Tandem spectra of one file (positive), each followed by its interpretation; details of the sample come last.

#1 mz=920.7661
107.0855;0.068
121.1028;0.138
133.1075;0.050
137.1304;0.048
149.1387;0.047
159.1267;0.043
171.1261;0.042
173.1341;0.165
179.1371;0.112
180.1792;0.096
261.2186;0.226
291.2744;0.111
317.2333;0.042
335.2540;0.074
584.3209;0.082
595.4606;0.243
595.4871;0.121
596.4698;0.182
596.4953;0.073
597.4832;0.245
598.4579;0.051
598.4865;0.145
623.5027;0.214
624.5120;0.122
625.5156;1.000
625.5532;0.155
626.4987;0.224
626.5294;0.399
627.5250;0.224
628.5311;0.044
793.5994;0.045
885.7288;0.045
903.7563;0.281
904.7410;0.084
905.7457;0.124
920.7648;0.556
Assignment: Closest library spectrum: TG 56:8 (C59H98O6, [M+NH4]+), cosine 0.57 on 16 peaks; too weak to name it. Small ions: 173.1341 C13H17+, 107.0855 C8H11+. Retention time: 7.9 min. Collision energy 20.

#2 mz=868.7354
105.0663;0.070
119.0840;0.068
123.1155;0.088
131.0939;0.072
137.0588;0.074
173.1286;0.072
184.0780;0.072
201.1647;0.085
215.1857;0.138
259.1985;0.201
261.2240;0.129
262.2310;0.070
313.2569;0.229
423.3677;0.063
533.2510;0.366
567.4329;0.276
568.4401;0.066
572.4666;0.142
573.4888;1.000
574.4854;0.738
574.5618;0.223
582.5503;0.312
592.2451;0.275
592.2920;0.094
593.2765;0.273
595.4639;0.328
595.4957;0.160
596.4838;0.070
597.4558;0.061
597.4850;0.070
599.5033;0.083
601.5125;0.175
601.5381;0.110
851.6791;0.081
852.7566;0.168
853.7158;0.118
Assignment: Ion formula probably C55H98NO6+. Estimated probability 0.83. Retention time: 7.8 min. Collision energy 20.
Fragment ions: 201.1647: C15H21+; 261.2240: C18H29O+; 567.4329: C36H57NO4+•; 568.4401: C36H58NO4+; 572.4666: C36H62NO4+; 573.4888: C37H65O4+; 574.4854: C36H64NO4+; 574.5618: C38H72NO2+; 582.5503: C36H72NO4+; 595.4639: C38H61NO4+•; 595.4957: C36H67O6+; 597.4558: C38H61O5+; 599.5033: C39H67O4+; 601.5125: C38H67NO4+•; 853.7158: C54H95NO6+•

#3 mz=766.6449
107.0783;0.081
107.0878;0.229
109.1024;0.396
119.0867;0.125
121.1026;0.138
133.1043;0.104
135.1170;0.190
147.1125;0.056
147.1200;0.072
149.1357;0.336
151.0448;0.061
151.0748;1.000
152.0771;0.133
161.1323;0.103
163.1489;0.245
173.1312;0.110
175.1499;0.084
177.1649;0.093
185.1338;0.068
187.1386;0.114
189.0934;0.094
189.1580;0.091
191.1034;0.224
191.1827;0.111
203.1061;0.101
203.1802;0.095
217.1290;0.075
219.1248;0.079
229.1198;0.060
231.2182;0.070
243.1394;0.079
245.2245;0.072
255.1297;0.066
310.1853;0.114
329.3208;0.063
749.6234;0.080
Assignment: Ion formula probably C53H84NO2+. This scan alone may not settle the call. Retention time: 7.9 min. Collision energy 20.

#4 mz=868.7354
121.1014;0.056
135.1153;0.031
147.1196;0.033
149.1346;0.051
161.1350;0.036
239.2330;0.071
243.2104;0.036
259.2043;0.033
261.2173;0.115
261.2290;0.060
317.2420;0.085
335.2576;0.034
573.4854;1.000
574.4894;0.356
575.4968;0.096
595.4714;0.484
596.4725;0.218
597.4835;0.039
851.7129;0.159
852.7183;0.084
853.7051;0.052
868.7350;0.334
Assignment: Composition C55H98NO6+; not identified further. Class: Glycerolipids. Estimated probability 1.00. Retention time: 7.8 min. Collision energy 20.
Fragment ions: 595.4714: C39H63O4+; 851.7129: C55H95O6+ (NH3 lost); 868.7350: C55H98NO6+ (precursor)

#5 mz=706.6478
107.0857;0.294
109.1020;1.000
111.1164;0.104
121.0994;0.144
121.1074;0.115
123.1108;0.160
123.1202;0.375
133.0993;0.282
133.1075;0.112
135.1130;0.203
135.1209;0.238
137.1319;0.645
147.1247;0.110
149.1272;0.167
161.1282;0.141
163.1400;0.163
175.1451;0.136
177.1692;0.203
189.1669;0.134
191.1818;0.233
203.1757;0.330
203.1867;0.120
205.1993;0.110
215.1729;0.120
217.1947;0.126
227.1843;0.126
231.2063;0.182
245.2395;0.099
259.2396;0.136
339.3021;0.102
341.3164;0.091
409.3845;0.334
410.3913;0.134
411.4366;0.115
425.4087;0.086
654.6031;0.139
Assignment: Ion C48H84NO2+, likely [M+NH4]+ of C48H80O2; structure open. Some main peaks are unassigned, so the spectrum may be mixed. Retention time: 7.9 min. Collision energy 20.

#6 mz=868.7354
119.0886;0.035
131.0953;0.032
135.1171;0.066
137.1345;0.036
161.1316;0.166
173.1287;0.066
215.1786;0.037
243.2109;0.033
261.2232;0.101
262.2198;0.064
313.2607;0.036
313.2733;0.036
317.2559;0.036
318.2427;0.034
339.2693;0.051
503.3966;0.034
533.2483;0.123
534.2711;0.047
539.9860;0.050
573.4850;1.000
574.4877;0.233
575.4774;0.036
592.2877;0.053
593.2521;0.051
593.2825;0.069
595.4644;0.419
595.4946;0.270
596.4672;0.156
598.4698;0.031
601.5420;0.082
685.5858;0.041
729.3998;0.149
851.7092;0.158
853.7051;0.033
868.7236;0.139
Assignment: Composition C55H98NO6+; not identified further. Retention time: 7.8 min. Collision energy 20.

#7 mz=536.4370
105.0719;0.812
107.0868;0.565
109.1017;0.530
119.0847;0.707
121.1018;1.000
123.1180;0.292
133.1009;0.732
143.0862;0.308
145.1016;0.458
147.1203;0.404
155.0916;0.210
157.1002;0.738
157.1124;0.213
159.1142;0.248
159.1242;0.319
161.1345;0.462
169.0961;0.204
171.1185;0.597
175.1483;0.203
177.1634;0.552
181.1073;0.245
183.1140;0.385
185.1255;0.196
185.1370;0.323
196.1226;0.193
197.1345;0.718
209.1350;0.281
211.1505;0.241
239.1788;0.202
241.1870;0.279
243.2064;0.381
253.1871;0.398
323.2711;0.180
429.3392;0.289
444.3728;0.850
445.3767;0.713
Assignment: Precursor loses C3H9NO2 to 445.3767. Small ions: 171.1185 C13H15+, 159.1242 C6H15N4O+, 145.1016 C11H13+, 143.0862 C11H11+, 123.1180 C9H15+, 109.1017 C8H13+, 107.0868 C8H11+. Retention time: 7.9 min. Collision energy 20.

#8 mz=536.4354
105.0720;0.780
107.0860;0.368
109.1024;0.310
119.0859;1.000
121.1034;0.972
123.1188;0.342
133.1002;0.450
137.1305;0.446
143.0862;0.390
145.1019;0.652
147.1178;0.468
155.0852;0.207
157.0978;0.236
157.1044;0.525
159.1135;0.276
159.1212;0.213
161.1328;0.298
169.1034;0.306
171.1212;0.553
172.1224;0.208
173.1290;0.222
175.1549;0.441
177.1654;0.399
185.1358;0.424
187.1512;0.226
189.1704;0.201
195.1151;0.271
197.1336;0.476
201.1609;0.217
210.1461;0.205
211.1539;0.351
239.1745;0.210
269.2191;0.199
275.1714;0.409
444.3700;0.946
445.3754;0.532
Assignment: Precursor loses C3H9NO2 to 445.3754. Small ions: 161.1328 C12H17+, 147.1178 C11H15+, 145.1019 C11H13+, 143.0862 C11H11+, 119.0859 C9H11+, 109.1024 C8H13+, 107.0860 C8H11+. Retention time: 7.8 min. Collision energy 20.

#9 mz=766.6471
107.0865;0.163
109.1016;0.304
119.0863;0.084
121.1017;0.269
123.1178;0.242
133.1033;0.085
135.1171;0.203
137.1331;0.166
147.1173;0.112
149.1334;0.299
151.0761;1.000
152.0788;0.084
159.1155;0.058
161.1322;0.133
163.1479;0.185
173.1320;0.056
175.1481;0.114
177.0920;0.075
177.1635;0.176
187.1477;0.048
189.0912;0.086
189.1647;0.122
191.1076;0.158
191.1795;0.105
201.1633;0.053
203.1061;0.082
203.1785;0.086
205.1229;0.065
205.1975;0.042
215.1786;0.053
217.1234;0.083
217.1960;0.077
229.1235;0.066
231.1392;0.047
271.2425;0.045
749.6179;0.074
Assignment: Ion C53H84NO2+, likely [M+NH4]+ of C53H80O2; structure open. Estimated probability 0.85. Retention time: 7.9 min. Collision energy 20.
Fragment ions: 107.0865: C8H11+; 109.1016: C8H13+; 119.0863: C9H11+; 123.1178: C9H15+; 137.1331: C10H17+; 147.1173: C11H15+; 149.1334: C11H17+; 151.0761: C9H11O2+; 161.1322: C12H17+; 163.1479: C12H19+; 175.1481: C13H19+; 177.0920: C11H13O2+; 177.1635: C13H21+; 187.1477: C14H19+; 189.0912: C12H13O2+; 189.1647: C14H21+; 191.1076: C12H15O2+; 191.1795: C14H23+; 201.1633: C15H21+; 203.1061: C13H15O2+; 205.1229: C13H17O2+; 217.1234: C14H17O2+; 217.1960: C16H25+; 229.1235: C15H17O2+; 231.1392: C15H19O2+; 271.2425: C20H31+
Ranked candidates for C53H80O2 [M+NH4]+: Plastoquinone, CC(C)=CCCC(C)=CCCC(C)=CCCC(C)=CCCC(C)=CCCC(C)=CCCC(C)=CCCC(C)=CCCC(C)=CCC1=CC(=O)C(C)=C(C)C1=O, p=0.46; CC(C)=CCCC(C)=CCCC(C)=CCCC(C)=CCCC(C)=CCCC=C(C)CCC(C)=CCCC(C)=CCCC(C)=CCC1=CC(=O)C(C)=C(C)C1=O, p=0.04; not listed, p=0.50

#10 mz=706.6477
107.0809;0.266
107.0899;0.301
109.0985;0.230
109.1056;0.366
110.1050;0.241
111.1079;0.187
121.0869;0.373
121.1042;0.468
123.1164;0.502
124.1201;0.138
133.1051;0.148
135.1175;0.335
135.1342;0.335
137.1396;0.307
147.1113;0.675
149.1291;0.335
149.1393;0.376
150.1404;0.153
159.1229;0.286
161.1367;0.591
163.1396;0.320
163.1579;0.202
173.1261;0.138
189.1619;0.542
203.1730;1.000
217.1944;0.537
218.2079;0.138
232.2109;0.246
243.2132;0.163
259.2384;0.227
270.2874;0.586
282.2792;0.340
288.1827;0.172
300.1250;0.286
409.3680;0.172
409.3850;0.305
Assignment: Ion formula probably C48H84NO2+. Some main peaks are unassigned, so the spectrum may be mixed. Retention time: 7.9 min. Collision energy 20.

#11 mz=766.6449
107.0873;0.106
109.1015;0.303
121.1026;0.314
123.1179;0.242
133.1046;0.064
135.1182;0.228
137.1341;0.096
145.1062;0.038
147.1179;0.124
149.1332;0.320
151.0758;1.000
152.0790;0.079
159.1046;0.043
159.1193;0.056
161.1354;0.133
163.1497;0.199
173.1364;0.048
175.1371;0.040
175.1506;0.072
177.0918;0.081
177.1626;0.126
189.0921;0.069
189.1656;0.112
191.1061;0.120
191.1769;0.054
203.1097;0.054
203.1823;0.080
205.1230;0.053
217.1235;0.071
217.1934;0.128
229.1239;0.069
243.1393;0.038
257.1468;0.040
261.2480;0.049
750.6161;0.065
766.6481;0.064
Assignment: Ion C53H84NO2+, likely [M+NH4]+ of C53H80O2; structure open. Estimated probability 0.85. Retention time: 7.9 min. Collision energy 20.
Fragment ions: 109.1015: C8H13+; 123.1179: C9H15+; 137.1341: C10H17+; 147.1179: C11H15+; 149.1332: C11H17+; 151.0758: C9H11O2+; 163.1497: C12H19+; 177.0918: C11H13O2+; 189.0921: C12H13O2+; 189.1656: C14H21+; 191.1061: C12H15O2+; 205.1230: C13H17O2+; 217.1235: C14H17O2+; 229.1239: C15H17O2+; 750.6161: C52H80NO2+ (CH4 lost); 766.6481: C53H84NO2+ (precursor)
Ranked candidates for C53H80O2 [M+NH4]+: Plastoquinone, CC(C)=CCCC(C)=CCCC(C)=CCCC(C)=CCCC(C)=CCCC(C)=CCCC(C)=CCCC(C)=CCCC(C)=CCC1=CC(=O)C(C)=C(C)C1=O, p=0.46; CC(C)=CCCC(C)=CCCC(C)=CCCC(C)=CCCC(C)=CCCC=C(C)CCC(C)=CCCC(C)=CCCC(C)=CCC1=CC(=O)C(C)=C(C)C1=O, p=0.04; not listed, p=0.50

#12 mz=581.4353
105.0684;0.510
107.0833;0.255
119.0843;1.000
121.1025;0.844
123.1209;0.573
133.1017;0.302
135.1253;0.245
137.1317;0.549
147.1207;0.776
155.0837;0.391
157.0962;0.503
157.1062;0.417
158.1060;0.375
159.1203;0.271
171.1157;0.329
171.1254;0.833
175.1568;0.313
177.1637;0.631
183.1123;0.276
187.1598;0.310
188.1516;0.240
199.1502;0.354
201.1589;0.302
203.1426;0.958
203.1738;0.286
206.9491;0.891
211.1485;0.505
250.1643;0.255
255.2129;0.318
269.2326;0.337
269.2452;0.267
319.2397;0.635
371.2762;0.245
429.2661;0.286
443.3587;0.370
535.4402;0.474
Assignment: Ion formula probably C41H57O2+. This scan alone may not settle the call. Some main peaks are unassigned, so the spectrum may be mixed. Retention time: 7.7 min. Collision energy 20.

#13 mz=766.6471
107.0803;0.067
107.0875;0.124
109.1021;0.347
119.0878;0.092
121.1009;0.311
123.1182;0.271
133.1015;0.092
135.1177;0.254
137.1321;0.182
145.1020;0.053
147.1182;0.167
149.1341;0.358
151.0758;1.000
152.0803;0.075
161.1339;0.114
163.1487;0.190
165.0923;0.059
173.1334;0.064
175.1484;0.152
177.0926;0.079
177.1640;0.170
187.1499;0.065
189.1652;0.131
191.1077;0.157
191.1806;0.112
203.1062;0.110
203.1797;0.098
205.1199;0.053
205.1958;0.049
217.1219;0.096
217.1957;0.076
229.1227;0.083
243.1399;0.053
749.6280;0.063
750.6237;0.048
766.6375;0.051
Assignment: Ion C53H84NO2+, likely [M+NH4]+ of C53H80O2; structure open. Estimated probability 0.85. Retention time: 7.9 min. Collision energy 20.
Fragment ions: 109.1021: C8H13+; 123.1182: C9H15+; 133.1015: C10H13+; 137.1321: C10H17+; 145.1020: C11H13+; 147.1182: C11H15+; 149.1341: C11H17+; 151.0758: C9H11O2+; 161.1339: C12H17+; 163.1487: C12H19+; 165.0923: C10H13O2+; 173.1334: C13H17+; 175.1484: C13H19+; 177.0926: C11H13O2+; 177.1640: C13H21+; 187.1499: C14H19+; 189.1652: C14H21+; 191.1077: C12H15O2+; 191.1806: C14H23+; 203.1062: C13H15O2+; 203.1797: C15H23+; 205.1958: C15H25+; 217.1219: C14H17O2+; 217.1957: C16H25+; 229.1227: C15H17O2+; 243.1399: C16H19O2+; 749.6280: C53H81O2+ (NH3 lost); 750.6237: C52H80NO2+ (CH4 lost)
Ranked candidates for C53H80O2 [M+NH4]+: Plastoquinone, CC(C)=CCCC(C)=CCCC(C)=CCCC(C)=CCCC(C)=CCCC(C)=CCCC(C)=CCCC(C)=CCCC(C)=CCC1=CC(=O)C(C)=C(C)C1=O, p=0.46; CC(C)=CCCC(C)=CCCC(C)=CCCC(C)=CCCC(C)=CCCC=C(C)CCC(C)=CCCC(C)=CCCC(C)=CCC1=CC(=O)C(C)=C(C)C1=O, p=0.04; not listed, p=0.50

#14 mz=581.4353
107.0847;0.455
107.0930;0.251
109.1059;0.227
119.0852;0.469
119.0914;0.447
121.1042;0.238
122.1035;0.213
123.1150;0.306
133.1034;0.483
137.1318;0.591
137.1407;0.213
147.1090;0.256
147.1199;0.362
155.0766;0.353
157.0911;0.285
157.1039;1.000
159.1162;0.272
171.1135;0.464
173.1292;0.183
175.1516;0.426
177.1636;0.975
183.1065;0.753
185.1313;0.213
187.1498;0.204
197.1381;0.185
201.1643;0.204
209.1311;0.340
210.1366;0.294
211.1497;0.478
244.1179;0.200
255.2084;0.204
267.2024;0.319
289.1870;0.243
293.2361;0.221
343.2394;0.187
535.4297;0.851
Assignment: Ion formula probably C41H57O2+. This scan alone may not settle the call. Some main peaks are unassigned, so the spectrum may be mixed. Retention time: 7.7 min. Collision energy 20.

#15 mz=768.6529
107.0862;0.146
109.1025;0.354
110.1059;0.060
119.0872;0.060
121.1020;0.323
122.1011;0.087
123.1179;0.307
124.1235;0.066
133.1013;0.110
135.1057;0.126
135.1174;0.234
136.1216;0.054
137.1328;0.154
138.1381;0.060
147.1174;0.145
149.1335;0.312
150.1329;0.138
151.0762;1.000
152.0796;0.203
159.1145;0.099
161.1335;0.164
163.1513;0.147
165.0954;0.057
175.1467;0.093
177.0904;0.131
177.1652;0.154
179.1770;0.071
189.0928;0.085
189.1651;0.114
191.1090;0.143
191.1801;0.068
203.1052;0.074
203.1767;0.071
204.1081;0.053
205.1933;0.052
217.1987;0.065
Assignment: Ion formula probably C53H84NO2+. What was isolated is the M+2 isotope of that ion. Estimated probability 0.70. Retention time: 7.9 min. Collision energy 20.

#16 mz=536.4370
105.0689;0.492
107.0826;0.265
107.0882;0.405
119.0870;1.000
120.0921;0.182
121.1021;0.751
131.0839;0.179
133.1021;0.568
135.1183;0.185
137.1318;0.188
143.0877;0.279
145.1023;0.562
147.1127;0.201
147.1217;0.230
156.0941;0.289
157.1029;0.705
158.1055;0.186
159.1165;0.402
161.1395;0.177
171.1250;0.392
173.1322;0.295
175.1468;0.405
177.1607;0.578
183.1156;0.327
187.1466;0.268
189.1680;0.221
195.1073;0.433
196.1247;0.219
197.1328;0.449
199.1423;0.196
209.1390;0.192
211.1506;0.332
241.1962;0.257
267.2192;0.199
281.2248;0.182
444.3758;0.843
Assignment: Small ions: 161.1395 C6H17N4O+, 157.1029 C12H13+, 147.1127 C6H15N2O2+, 145.1023 C11H13+, 133.1021 C10H13+, 119.0870 C9H11+. Retention time: 7.9 min. Collision energy 20.

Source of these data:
Listed for the study as a whole: Arabidopsis thaliana, Oryza sativa, Solanum melongena, blank sample
Acquired on: Waters XEVO-G2QTOF
Data set: A lipidome atlas in MS-DIAL 4 (Plants study)
